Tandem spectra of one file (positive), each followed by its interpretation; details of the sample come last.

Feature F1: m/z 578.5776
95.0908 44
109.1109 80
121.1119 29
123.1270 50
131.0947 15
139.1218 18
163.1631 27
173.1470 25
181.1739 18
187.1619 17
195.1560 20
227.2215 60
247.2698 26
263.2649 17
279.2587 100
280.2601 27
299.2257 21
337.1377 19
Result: By mass alone: 139.1218 C8H15N2+. Eluted at 12.0 min.

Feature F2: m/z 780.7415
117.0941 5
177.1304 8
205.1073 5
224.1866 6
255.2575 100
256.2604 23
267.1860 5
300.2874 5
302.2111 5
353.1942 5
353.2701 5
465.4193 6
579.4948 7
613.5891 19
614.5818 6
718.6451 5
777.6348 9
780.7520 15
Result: Tentative composition C49H98NO5+. Eluted at 12.0 min.

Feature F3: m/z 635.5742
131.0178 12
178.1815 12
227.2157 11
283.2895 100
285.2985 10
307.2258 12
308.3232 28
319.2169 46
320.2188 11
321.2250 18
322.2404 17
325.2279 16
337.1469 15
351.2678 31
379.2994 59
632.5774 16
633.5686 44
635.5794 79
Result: Tentative composition C40H76NO4+. What was isolated is the M+1 isotope of that ion. Eluted at 12.1 min.

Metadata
Sample origin: Homo sapiens
Instrument: maXis
Study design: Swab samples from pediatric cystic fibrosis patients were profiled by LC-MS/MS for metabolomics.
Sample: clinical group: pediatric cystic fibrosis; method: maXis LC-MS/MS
Data set: Pediatric CF samples
MassIVE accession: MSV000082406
